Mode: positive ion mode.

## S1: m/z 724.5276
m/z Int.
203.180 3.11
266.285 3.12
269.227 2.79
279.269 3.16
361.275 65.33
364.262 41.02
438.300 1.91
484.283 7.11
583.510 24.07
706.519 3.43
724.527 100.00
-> A weak lead: PE O-36:5, C41H74NO7P, [M+H]+. Estimated probability 0.59. Retention 6.7 min.
Fragment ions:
- 203.180 C15H23+
- 266.285 C18H36N+
- 269.227 C20H29+
- 279.269 C19H35O+
- 361.275 C23H37O3+
- 364.262 C18H39NO4P+
- 484.283 C25H43NO6P+
- 583.510 C39H67O3+
- 706.519 C41H73NO6P+ loss of H2O
- 724.527 C41H75NO7P+ precursor

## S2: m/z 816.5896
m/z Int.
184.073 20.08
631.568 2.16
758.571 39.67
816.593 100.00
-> Ion formula C48H83NO7P+; adduct and structure open. Retention 6.7 min.

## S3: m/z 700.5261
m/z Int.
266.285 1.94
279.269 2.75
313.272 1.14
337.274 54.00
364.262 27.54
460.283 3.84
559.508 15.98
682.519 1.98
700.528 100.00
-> A weak lead: PE O-34:3, C39H74NO7P, [M+H]+. Estimated probability 0.58. Retention 6.8 min.
Fragment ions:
- 279.269 C19H35O+
- 337.274 C21H37O3+
- 364.262 C18H39NO4P+
- 460.283 C23H43NO6P+
- 559.508 C37H67O3+
- 700.528 C39H75NO7P+ precursor

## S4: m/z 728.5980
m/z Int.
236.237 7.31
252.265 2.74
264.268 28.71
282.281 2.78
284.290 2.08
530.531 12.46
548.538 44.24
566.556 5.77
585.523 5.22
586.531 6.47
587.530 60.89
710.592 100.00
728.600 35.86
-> Likely formula C42H81NO8 ([M+H]+, ion C42H82NO8+). Class: Sphingolipids. Estimated probability 0.86. Retention 6.8 min.
Fragment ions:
- 236.237 C16H30N+
- 264.268 C18H34N+
- 530.531 C36H68NO+
- 548.538 C36H70NO2+
- 585.523 C39H69O3+
- 710.592 C42H80NO7+ loss of H2O
- 728.600 C42H82NO8+ precursor

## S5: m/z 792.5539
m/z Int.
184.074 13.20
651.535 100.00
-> Ion formula C45H79NO8P+; adduct and structure open. Retention 6.9 min.

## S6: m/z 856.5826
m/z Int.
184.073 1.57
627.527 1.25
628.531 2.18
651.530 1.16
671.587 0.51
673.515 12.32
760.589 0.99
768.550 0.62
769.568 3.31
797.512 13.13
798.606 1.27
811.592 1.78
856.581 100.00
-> A weak lead: PC 40:6, C48H84NO8P, [M+Na]+. Estimated probability 0.62. Retention 7.0 min.
Fragment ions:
- 797.512 C45H75NaO8P+ loss of C3H9N
- 856.581 C48H84NNaO8P+ precursor

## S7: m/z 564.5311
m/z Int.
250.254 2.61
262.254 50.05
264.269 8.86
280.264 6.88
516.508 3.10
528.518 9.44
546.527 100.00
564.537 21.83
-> A weak lead: Cer 36:2;O2, C36H69NO3, [M+H]+. Estimated probability 0.58. Retention 7.0 min.
Fragment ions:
- 262.254 C18H32N+
- 264.269 C18H34N+
- 280.264 C18H34NO+
- 528.518 C36H66NO+ loss of 2 H2O
- 546.527 C36H68NO2+ loss of H2O
- 564.537 C36H70NO3+ precursor

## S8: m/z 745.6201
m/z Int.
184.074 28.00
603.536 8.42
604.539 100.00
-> Ion formula C42H86N2O6P+; adduct and structure open. Retention 7.0 min.

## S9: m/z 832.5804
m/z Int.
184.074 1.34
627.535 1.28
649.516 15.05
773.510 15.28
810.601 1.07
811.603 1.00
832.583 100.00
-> Likely formula C46H84NO8P ([M+Na]+, ion C46H84NNaO8P+). Class: Glycerophospholipids. Estimated probability 0.80. Retention 7.0 min.
Fragment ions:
- 773.510 C43H75NaO8P+ loss of C3H9N
- 832.583 C46H84NNaO8P+ precursor

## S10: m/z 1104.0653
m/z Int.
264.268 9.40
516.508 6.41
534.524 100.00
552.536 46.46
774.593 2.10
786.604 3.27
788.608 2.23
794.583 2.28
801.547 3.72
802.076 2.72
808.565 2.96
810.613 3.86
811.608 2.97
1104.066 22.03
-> Ion formula probably C70H139N2O6+. Some main peaks are unassigned, so the spectrum may be mixed. Retention 7.2 min.

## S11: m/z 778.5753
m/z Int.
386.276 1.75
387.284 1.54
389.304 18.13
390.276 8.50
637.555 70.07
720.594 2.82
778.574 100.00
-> Ion formula C45H81NO7P+; adduct and structure open. Retention 7.3 min.

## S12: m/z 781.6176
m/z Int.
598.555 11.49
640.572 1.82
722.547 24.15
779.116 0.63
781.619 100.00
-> Likely formula C43H87N2O6P ([M+Na]+, ion C43H87N2NaO6P+). Class: Sphingolipids. Estimated probability 0.95. Retention 7.3 min.
Fragment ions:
- 722.547 C40H78NNaO6P+ loss of C3H9N
- 781.619 C43H87N2NaO6P+ precursor

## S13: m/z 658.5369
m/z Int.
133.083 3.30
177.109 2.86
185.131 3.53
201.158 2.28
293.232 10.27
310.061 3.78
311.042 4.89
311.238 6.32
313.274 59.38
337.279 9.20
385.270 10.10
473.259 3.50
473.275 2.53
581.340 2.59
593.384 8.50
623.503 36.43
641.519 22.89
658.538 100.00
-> Ion formula probably C41H72NO5+. Retention 7.5 min.
Fragment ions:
- 293.232 C15H33O5+
- 311.238 C22H31O+
- 313.274 C19H37O3+
- 337.279 C24H35N+•
- 623.503 C41H67O4+ loss of H2O + NH3
- 658.538 C41H72NO5+ precursor

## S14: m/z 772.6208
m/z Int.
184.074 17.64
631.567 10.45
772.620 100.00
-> Likely formula C44H86NO7P ([M+H]+, ion C44H87NO7P+). Class: Glycerophospholipids. Estimated probability 0.96. Retention 7.5 min.
Fragment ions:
- 184.074 C5H15NO4P+
- 631.567 C41H75O4+
- 772.620 C44H87NO7P+ precursor

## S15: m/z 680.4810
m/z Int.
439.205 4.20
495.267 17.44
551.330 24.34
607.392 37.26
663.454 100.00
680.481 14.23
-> Likely Tris(2,4-di-tert-butylphenyl)phosphate, CC(C)(C)c1ccc(OP(=O)(Oc2ccc(C(C)(C)C)cc2C(C)(C)C)Oc2ccc(C(C)(C)C)cc2C(C)(C)C)c(C(C)(C)C)c1 or a close isomer (C42H63O4P, [M+NH4]+). Class: Organic phosphoric acids and derivatives. Estimated probability 0.78. Retention 7.6 min.
Candidates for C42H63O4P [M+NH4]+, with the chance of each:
- Tris(2,4-di-tert-butylphenyl)phosphate, CC(C)(C)c1ccc(OP(=O)(Oc2ccc(C(C)(C)C)cc2C(C)(C)C)Oc2ccc(C(C)(C)C)cc2C(C)(C)C)c(C(C)(C)C)c1, p=0.46
- tris(3,5-ditert-butylphenyl) phosphate, CC(C)(C)c1cc(OP(=O)(Oc2cc(C(C)(C)C)cc(C(C)(C)C)c2)Oc2cc(C(C)(C)C)cc(C(C)(C)C)c2)cc(C(C)(C)C)c1, p=0.04
- none of these, p=0.50
Fragment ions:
- 439.205 C26H32O4P+
- 495.267 C30H40O4P+
- 551.330 C34H48O4P+
- 607.392 C38H56O4P+ loss of C4H11N
- 663.454 C42H64O4P+ loss of NH3
- 680.481 C42H67NO4P+ precursor

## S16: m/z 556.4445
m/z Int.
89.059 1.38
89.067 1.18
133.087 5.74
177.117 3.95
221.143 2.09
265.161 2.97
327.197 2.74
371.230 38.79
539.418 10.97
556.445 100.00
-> [M+NH4]+ of C28H58O9; a weak lead is Octaethylene glycol monododecyl ether, CCCCCCCCCCCCOCCOCCOCCOCCOCCOCCOCCOCCO or something close to it. Class: Organooxygen compounds. Estimated probability 0.51. Retention 7.6 min.
Candidates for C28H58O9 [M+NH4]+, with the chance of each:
- Octaethylene glycol monododecyl ether, CCCCCCCCCCCCOCCOCCOCCOCCOCCOCCOCCOCCO, p=0.41
- none of these, p=0.59
Fragment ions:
- 133.087 C6H13O3+
- 371.230 C16H35O9+
- 539.418 C28H59O9+ loss of NH3
- 556.445 C28H62NO9+ precursor

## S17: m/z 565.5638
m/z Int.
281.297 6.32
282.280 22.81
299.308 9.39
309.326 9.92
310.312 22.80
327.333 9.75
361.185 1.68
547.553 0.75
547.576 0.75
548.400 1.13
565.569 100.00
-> Likely N-[2-(hexadecanoylamino)ethyl]octadecanamide, CCCCCCCCCCCCCCCCCC(=O)NCCNC(=O)CCCCCCCCCCCCCCC or a close isomer (C36H72N2O2, [M+H]+). Class: Fatty Acyls. Estimated probability 0.73. Retention 7.7 min.
Candidates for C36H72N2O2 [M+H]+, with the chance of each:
- N-[2-(hexadecanoylamino)ethyl]octadecanamide, CCCCCCCCCCCCCCCCCC(=O)NCCNC(=O)CCCCCCCCCCCCCCC, p=0.73
- none of these, p=0.27
Fragment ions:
- 281.297 C18H37N2+
- 282.280 C18H36NO+
- 299.308 C18H39N2O+
- 309.326 C20H41N2+
- 310.312 C20H40NO+
- 565.569 C36H73N2O2+ precursor

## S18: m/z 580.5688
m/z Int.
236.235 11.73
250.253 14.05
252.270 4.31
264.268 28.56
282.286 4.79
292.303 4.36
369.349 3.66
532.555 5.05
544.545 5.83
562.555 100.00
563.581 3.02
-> A weak lead: Cer 37:1;O2, C37H73NO3, [M+H]+. Estimated probability 0.68. Retention 7.7 min.
Fragment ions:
- 250.253 C17H32N+
- 252.270 C17H34N+
- 264.268 C18H34N+
- 544.545 C37H70NO+ loss of 2 H2O
- 562.555 C37H72NO2+ loss of H2O

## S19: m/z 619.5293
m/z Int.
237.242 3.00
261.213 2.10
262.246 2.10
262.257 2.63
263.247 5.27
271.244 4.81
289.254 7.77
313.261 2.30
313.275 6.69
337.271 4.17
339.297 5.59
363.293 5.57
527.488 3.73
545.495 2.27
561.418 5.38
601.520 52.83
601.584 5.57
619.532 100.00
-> Ion formula probably C39H71O5+. Another ion of the same compound would help confirm this. Estimated probability 0.68. Retention 7.7 min.
Fragment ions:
- 289.254 C20H33O+
- 313.275 C19H37O3+
- 545.495 C36H65O3+ loss of C3H6O2
- 601.520 C39H69O4+ loss of H2O
- 619.532 C39H71O5+ precursor

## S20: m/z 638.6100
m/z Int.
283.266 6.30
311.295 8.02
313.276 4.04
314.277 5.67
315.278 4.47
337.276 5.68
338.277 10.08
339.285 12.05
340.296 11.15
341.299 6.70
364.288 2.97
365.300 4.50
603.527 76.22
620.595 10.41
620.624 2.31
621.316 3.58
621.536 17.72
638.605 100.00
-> Ion formula probably C40H80NO4+. This scan alone may not settle the call. Retention 7.7 min.

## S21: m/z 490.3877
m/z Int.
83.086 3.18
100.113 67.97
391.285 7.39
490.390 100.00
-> Likely formula C30H51NO4 ([M+H]+, ion C30H52NO4+). Estimated probability 0.87. Retention 7.8 min.
Fragment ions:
- 83.086 C6H11+
- 100.113 C6H14N+
- 391.285 C24H39O4+ loss of C6H13N
- 490.390 C30H52NO4+ precursor

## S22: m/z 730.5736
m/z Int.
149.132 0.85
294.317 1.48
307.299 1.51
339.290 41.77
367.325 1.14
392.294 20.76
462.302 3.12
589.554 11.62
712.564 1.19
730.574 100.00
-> A weak lead: PE O-36:2, C41H80NO7P, [M+H]+. Estimated probability 0.55. Retention 7.8 min.
Fragment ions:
- 339.290 C21H39O3+
- 589.554 C39H73O3+
- 730.574 C41H81NO7P+ precursor

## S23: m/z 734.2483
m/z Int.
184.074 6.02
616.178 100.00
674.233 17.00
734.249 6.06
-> Tentative formulas, best first: C31H44NO19+, score 0.13; C24H49NO22P+, score 0.09. Retention 7.8 min.

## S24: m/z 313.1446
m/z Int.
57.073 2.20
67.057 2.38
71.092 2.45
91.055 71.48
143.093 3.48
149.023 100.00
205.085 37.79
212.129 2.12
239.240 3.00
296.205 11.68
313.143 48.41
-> Likely Benzyl butyl phthalate, CCCCOC(=O)c1ccccc1C(=O)OCc1ccccc1 or a close isomer (C19H20O4, [M+H]+). Class: Benzene and substituted derivatives. This scan alone may not settle the call. Estimated probability 0.80. Retention 7.8 min.
Candidates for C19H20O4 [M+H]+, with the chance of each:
- Benzyl butyl phthalate, CCCCOC(=O)c1ccccc1C(=O)OCc1ccccc1, p=0.80
- none of these, p=0.20
Fragment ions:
- 149.023 C8H5O3+
- 205.085 C12H13O3+
- 313.143 C19H21O4+ precursor

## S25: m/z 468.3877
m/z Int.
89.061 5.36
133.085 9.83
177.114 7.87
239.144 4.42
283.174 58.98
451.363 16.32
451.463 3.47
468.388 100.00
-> Tentative formulas, best first: C28H54NO2S+, score 0.08. Precursor loses NH3 to 451.363. Retention 7.8 min.

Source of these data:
Study design: Postmortem serum from infants who died of Sudden Infant Death Syndrome was compared with control infants by lipidomics. Pooled plasma, experiment pool and lipid standard runs serve as quality and reference samples.
Run type: pooled QC
Method: positive mode
Dataset: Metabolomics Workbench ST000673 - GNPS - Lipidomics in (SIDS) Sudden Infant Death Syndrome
